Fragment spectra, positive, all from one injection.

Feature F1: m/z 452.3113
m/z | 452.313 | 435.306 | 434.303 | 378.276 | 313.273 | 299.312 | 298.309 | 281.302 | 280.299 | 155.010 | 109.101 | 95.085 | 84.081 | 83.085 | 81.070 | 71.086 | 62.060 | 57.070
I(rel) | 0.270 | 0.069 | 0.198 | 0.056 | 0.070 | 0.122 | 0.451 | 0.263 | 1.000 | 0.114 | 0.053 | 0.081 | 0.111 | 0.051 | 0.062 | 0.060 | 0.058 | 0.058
ion | C22H47NO6P+ precursor | - | C22H45NO5P+ (loss of H2O) | C19H41NO4P+ (loss of C3H6O2) | C19H37O3+ (loss of C3H10NO3P) | - | C19H40NO+ (loss of C3H7O5P) | - | C19H38N+ (loss of C3H9O6P) | C3H8O5P+ | C8H13+ | C7H11+ | C5H10N+ | C6H11+ | C6H9+ | C5H11+ | C2H8NO+ | C4H9+
Assignment: Tentatively the lipid LPE O-17:1 (C22H46NO6P, [M+H]+). Observed at 5.3 min.

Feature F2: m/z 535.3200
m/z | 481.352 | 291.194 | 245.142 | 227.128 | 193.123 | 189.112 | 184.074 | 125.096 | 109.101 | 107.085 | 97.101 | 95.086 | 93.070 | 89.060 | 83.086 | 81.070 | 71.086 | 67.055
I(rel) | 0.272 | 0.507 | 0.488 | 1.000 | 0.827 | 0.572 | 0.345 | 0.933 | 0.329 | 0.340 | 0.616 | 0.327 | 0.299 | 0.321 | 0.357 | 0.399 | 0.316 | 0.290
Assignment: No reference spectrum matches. Formula: undetermined. By mass alone: 109.101 C8H13+, 107.085 C8H11+, 97.101 C7H13+, 95.086 C7H11+, 93.070 C7H9+, 89.060 C4H9O2+, 83.086 C6H11+, 81.070 C6H9+, 71.086 C5H11+, 67.055 C5H7+. Often a marker: 89.060 (polyethylene glycol unit); isomers are possible. Observed at 5.3 min.

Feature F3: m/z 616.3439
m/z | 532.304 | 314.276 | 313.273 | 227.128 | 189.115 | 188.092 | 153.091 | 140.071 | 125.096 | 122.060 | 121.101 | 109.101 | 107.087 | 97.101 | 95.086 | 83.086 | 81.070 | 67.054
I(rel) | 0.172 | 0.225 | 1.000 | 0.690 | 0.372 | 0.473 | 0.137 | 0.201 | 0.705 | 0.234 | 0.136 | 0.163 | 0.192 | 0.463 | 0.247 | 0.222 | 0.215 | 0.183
ion | C26H47NO8P+ (loss of CH8O4) | - | C19H37O3+ | C12H19O4+ | C12H15NO+• | C8H14NO4+ | C9H13O2+ | C7H10NO2+ | - | C7H8NO+ | C9H13+ | C8H13+ | - | C7H13+ | C7H11+ | C6H11+ | C6H9+ | C5H7+
Assignment: Ion C27H55NO12P+, likely [M+H]+ of C27H54NO12P; structure open. This scan alone may not settle the call. Observed at 5.1 min.
Ranked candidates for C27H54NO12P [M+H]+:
- CCCCCCCCCCCCCCCC(=O)OCC(O)COP(=O)(O)OCCNCC1(O)OCC(O)C(O)C1O, p=0.17
- CCCCCCCCCCCCCCCC(=O)OC(CO)COP(=O)(O)OCCNCC1(O)OCC(O)C(O)C1O, p=0.06
- not listed, p=0.77

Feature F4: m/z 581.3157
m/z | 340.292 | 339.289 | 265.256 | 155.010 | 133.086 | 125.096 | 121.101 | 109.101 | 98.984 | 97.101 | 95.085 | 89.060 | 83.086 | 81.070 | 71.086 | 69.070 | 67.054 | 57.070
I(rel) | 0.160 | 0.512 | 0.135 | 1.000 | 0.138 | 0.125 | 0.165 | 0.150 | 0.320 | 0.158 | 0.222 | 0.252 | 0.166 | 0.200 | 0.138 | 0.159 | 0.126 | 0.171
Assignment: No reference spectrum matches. Formula: undetermined. By mass alone: 121.101 C9H13+, 109.101 C8H13+, 97.101 C7H13+, 95.085 C7H11+, 89.060 C4H9O2+, 83.086 C6H11+, 81.070 C6H9+, 71.086 C5H11+, 69.070 C5H9+, 67.054 C5H7+, 57.070 C4H9+. Often a marker: 89.060 (polyethylene glycol unit); isomers are possible. Observed at 5.3 min.

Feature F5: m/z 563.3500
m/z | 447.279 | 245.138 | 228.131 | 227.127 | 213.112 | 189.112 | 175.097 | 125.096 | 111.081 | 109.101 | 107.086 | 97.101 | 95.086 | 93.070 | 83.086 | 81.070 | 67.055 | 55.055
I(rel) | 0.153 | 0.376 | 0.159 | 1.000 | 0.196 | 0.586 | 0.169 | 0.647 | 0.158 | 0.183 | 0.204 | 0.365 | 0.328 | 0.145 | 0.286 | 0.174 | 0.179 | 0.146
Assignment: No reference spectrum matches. Formula: undetermined. By mass alone: 109.101 C8H13+, 107.086 C8H11+, 97.101 C7H13+, 95.086 C7H11+, 93.070 C7H9+, 83.086 C6H11+, 81.070 C6H9+, 67.055 C5H7+, 55.055 C4H7+. Observed at 4.8 min.

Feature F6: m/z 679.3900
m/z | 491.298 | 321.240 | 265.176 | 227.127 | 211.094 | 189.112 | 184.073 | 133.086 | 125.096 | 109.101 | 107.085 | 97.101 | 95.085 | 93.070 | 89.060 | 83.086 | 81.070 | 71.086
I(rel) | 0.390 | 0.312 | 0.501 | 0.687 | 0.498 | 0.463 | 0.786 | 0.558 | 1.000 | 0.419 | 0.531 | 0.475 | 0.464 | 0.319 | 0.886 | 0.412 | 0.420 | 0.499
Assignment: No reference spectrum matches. Formula: undetermined. By mass alone: 109.101 C8H13+, 107.085 C8H11+, 97.101 C7H13+, 95.085 C7H11+, 93.070 C7H9+, 89.060 C4H9O2+, 83.086 C6H11+, 81.070 C6H9+, 71.086 C5H11+. Often a marker: 89.060 (polyethylene glycol unit); isomers are possible. Observed at 5.3 min.

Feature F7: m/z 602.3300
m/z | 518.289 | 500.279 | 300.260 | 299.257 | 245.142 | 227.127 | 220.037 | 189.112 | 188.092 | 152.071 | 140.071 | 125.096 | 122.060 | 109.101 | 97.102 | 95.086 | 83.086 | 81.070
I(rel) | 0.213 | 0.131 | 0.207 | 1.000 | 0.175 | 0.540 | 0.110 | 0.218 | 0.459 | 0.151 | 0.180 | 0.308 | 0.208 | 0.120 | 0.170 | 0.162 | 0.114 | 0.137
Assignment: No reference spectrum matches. Tentative formulas, best first: C33H48NO9+ (92% of fragment height). By mass alone: 109.101 C8H13+, 97.102 C7H13+, 95.086 C7H11+, 83.086 C6H11+, 81.070 C6H9+. Observed at 4.9 min.

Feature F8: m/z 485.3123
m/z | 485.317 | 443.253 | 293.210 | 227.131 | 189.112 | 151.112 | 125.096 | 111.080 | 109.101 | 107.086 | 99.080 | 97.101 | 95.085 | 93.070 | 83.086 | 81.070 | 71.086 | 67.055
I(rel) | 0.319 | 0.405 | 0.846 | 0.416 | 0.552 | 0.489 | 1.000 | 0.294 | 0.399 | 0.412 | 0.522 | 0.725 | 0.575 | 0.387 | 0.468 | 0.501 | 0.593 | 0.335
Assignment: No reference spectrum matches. Formula: undetermined. By mass alone: 109.101 C8H13+, 107.086 C8H11+, 97.101 C7H13+, 95.085 C7H11+, 93.070 C7H9+, 83.086 C6H11+, 81.070 C6H9+, 71.086 C5H11+, 67.055 C5H7+. Observed at 5.2 min.

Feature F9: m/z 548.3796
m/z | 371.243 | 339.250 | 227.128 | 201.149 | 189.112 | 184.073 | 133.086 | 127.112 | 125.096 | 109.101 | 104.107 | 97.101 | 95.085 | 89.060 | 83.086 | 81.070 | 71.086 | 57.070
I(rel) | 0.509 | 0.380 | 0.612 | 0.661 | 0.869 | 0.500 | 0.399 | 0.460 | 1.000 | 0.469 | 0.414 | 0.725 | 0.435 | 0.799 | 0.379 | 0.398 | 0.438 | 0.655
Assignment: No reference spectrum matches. Tentative formulas, best first: C28H54NO9+ (96% of fragment height). By mass alone: 109.101 C8H13+, 104.107 C5H14NO+, 97.101 C7H13+, 95.085 C7H11+, 89.060 C4H9O2+, 83.086 C6H11+, 81.070 C6H9+, 71.086 C5H11+, 57.070 C4H9+. Often a marker: 104.107 (choline), 89.060 (polyethylene glycol unit); isomers are possible. Observed at 5.3 min.

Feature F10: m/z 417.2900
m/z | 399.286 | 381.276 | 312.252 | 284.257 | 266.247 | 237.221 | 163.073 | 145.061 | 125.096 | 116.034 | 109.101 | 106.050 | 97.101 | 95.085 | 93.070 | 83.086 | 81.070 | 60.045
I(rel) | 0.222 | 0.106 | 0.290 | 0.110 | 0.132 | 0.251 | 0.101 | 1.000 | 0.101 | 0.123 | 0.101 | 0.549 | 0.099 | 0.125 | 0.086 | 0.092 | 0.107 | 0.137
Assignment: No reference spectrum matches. Formula: undetermined. By mass alone: 116.034 C4H6NO3+, 109.101 C8H13+, 106.050 C3H8NO3+, 97.101 C7H13+, 95.085 C7H11+, 93.070 C7H9+, 83.086 C6H11+, 81.070 C6H9+, 60.045 C2H6NO+. Observed at 5.1 min.

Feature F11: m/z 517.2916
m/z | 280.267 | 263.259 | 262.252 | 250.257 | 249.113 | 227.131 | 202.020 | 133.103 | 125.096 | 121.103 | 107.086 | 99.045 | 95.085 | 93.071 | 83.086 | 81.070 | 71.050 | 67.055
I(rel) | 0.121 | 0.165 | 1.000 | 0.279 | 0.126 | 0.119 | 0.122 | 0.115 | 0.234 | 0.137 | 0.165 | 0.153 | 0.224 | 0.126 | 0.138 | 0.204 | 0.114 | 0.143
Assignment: Best ion formula, uncertain: C26H46O8P+. This ion alone may not settle the call. Observed at 4.6 min.

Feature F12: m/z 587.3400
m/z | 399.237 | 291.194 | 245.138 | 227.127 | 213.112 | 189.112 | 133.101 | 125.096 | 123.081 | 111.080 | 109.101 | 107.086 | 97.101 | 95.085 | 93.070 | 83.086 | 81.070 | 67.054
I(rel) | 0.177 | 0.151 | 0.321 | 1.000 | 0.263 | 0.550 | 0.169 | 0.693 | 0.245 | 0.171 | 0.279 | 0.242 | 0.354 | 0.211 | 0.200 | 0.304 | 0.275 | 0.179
ion | C21H35O7+ (loss of C9H16O4) | C18H27O3+ | C12H21O5+ | C12H19O4+ | C11H17O4+ | C9H17O4+ | C10H13+ | - | C8H11O+ | C7H11O+ | C8H13+ | C8H11+ | C7H13+ | C7H11+ | C7H9+ | C6H11+ | C6H9+ | C5H7+
Assignment: Best ion formula, uncertain: C30H51O11+. This ion alone may not settle the call. Observed at 4.9 min.

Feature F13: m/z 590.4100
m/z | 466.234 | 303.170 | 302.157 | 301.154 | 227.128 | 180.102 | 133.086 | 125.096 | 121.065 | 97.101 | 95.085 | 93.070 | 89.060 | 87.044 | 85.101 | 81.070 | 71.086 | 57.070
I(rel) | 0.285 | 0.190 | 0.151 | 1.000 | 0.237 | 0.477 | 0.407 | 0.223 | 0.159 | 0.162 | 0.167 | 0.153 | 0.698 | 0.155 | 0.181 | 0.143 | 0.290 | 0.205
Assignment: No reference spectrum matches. Tentative formulas, best first: C31H60NO7S+ (95% of fragment height). By mass alone: 97.101 C7H13+, 95.085 C7H11+, 93.070 C7H9+, 89.060 C4H9O2+, 87.044 C4H7O2+, 85.101 C6H13+, 81.070 C6H9+, 71.086 C5H11+, 57.070 C4H9+. Often a marker: 89.060 (polyethylene glycol unit); isomers are possible. Observed at 5.3 min.

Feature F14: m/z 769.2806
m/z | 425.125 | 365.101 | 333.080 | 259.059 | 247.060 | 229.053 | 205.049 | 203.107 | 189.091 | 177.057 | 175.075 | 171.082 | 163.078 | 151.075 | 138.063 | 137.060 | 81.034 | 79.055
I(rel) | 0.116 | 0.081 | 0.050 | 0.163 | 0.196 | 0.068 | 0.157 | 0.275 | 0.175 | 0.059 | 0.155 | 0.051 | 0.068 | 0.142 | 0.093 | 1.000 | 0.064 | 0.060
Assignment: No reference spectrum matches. Formula: undetermined. By mass alone: 81.034 C5H5O+, 79.055 C6H7+. Observed at 4.6 min.

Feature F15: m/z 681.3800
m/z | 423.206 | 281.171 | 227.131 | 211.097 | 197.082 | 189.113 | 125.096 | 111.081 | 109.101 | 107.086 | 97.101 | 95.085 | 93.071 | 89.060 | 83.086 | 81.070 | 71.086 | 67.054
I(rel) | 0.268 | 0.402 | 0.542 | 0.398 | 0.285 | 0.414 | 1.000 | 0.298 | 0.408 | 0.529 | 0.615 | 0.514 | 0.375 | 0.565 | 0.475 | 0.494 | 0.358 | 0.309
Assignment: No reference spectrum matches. Formula: undetermined. By mass alone: 109.101 C8H13+, 107.086 C8H11+, 97.101 C7H13+, 95.085 C7H11+, 93.071 C7H9+, 89.060 C4H9O2+, 83.086 C6H11+, 81.070 C6H9+, 71.086 C5H11+, 67.054 C5H7+. Often a marker: 89.060 (polyethylene glycol unit); isomers are possible. Observed at 5.3 min.

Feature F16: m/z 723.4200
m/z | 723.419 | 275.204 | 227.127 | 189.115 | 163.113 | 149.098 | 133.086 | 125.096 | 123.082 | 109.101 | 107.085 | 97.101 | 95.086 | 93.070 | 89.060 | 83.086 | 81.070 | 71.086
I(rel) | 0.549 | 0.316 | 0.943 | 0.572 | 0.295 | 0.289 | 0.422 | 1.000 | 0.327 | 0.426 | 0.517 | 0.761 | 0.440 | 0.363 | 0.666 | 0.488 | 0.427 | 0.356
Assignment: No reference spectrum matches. Formula: undetermined. By mass alone: 109.101 C8H13+, 107.085 C8H11+, 97.101 C7H13+, 95.086 C7H11+, 93.070 C7H9+, 89.060 C4H9O2+, 83.086 C6H11+, 81.070 C6H9+, 71.086 C5H11+. Often a marker: 89.060 (polyethylene glycol unit); isomers are possible. Observed at 5.2 min.

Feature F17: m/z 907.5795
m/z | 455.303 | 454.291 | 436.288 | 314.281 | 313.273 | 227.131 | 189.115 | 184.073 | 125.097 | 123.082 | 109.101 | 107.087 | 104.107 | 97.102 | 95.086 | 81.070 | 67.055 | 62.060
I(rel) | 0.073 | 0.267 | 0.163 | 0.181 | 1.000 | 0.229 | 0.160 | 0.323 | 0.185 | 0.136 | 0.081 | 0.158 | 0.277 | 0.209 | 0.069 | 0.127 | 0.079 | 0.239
ion | - | C21H45NO7P+ | - | - | C19H37O3+ | - | - | C5H15NO4P+ | - | - | C8H13+ | C8H11+ | C5H14NO+ | C7H13+ | C7H11+ | C6H9+ | C5H7+ | C2H8NO+
Assignment: Tentatively the lipid LPE 16:0 (C21H44NO7P, [2M+H]+). This ion alone may not settle the call. Observed at 5.1 min.

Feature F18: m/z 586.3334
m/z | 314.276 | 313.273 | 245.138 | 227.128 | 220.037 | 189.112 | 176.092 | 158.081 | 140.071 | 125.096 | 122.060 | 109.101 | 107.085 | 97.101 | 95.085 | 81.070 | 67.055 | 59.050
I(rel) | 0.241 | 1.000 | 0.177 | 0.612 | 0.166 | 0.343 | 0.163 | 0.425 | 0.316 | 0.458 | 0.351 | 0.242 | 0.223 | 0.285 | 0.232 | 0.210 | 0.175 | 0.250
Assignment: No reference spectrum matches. Formula: undetermined. By mass alone: 109.101 C8H13+, 107.085 C8H11+, 97.101 C7H13+, 95.085 C7H11+, 81.070 C6H9+, 67.055 C5H7+, 59.050 C3H7O+. Observed at 5.1 min.

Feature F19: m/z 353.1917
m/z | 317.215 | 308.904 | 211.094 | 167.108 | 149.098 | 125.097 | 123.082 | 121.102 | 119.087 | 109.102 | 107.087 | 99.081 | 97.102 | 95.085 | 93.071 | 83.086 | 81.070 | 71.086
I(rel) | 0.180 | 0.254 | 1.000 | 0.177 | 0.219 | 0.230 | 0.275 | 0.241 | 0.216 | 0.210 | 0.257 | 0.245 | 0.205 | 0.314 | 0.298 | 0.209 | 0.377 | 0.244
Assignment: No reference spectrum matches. Formula: undetermined. Mass differences fit HCl to 317.215. By mass alone: 109.102 C8H13+, 107.087 C8H11+, 99.081 C6H11O+, 97.102 C7H13+, 95.085 C7H11+, 93.071 C7H9+, 83.086 C6H11+, 81.070 C6H9+, 71.086 C5H11+. Observed at 4.6 min.

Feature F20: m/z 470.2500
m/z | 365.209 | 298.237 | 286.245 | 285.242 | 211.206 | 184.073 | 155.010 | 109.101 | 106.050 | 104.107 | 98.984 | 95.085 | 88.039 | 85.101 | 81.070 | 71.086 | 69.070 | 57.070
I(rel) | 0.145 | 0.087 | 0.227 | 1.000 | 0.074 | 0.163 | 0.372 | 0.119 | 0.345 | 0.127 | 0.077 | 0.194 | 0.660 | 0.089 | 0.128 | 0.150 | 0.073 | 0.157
ion | C17H34O6P+ (loss of C3H7NO3) | C17H32NO3+ (loss of C3H9O6P) | - | C17H33O3+ (loss of C3H8NO6P) | C14H27O+ | C5H15NO4P+ | C3H8O5P+ | C8H13+ | C3H8NO3+ | C5H14NO+ | H4O4P+ | C7H11+ | C3H6NO2+ | C6H13+ | C6H9+ | C5H11+ | C5H9+ | C4H9+
Assignment: Tentatively the lipid LPS 14:0 (C20H40NO9P, [M+H]+). Observed at 4.8 min.

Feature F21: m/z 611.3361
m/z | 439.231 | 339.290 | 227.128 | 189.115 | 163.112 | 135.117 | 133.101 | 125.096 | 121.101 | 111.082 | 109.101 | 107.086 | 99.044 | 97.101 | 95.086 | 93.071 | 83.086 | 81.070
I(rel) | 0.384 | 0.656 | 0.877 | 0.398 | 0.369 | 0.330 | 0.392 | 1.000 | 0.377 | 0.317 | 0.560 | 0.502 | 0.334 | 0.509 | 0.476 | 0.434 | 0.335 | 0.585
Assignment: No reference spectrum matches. Formula: undetermined. By mass alone: 135.117 C10H15+, 133.101 C10H13+, 121.101 C9H13+, 109.101 C8H13+, 107.086 C8H11+, 97.101 C7H13+, 95.086 C7H11+, 93.071 C7H9+, 83.086 C6H11+, 81.070 C6H9+. Observed at 5.1 min.

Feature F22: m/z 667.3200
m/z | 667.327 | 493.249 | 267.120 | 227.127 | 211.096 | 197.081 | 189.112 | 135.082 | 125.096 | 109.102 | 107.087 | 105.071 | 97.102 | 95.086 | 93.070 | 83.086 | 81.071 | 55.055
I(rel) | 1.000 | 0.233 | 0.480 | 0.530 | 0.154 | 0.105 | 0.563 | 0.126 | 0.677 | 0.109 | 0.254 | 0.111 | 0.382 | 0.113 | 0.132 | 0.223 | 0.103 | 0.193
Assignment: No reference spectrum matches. Formula: undetermined. By mass alone: 109.102 C8H13+, 105.071 C8H9+, 97.102 C7H13+, 95.086 C7H11+, 93.070 C7H9+, 83.086 C6H11+, 81.071 C6H9+, 55.055 C4H7+. Observed at 4.7 min.

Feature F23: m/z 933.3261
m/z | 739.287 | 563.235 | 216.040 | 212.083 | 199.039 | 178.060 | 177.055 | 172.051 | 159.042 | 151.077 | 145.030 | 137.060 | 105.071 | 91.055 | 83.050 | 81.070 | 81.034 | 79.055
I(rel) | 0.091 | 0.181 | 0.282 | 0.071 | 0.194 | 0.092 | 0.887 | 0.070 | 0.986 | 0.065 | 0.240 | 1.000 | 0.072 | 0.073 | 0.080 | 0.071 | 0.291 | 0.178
ion | - | C25H39O14+ | C10H9NaO4+• | - | C12H7O3+ | - | C10H9O3+ | - | C8H8NaO2+ | - | - | C8H9O2+ | C8H9+ | C7H7+ | C5H7O+ | C6H9+ | C5H5O+ | C6H7+
Assignment: Ion C50H54NaO16+, likely [M+Na]+ of C50H54O16; structure open. This ion alone may not settle the call. Observed at 4.6 min.

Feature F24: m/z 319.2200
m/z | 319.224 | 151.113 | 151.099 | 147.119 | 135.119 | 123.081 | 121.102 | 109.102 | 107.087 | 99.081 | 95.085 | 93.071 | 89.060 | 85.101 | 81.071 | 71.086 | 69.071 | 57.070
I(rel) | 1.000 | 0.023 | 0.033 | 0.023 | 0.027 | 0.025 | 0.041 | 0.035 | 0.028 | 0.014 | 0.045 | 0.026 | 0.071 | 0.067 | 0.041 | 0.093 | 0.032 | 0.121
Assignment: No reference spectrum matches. Formula: undetermined. By mass alone: 99.081 C6H11O+, 95.085 C7H11+, 93.071 C7H9+, 89.060 C4H9O2+, 85.101 C6H13+, 81.071 C6H9+, 71.086 C5H11+, 69.071 C5H9+, 57.070 C4H9+. Often a marker: 89.060 (polyethylene glycol unit); isomers are possible. Observed at 5.3 min.

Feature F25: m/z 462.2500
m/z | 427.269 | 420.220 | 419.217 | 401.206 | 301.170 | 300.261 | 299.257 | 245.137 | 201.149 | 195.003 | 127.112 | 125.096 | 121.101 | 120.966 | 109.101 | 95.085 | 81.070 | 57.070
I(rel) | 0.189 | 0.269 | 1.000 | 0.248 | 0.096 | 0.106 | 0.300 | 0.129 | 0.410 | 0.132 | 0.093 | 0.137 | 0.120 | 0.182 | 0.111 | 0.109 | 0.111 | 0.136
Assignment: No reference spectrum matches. Formula: undetermined. By mass alone: 121.101 C9H13+, 109.101 C8H13+, 95.085 C7H11+, 81.070 C6H9+, 57.070 C4H9+. Observed at 5.0 min.

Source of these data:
Species: Homo sapiens
Mass spectrometer: Q Exactive
Preparation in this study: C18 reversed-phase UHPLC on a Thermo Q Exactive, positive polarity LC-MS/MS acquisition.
Method: C18 RP-UHPLC, positive mode, Q Exactive
Material: feces
Title: ONR HumanStudy
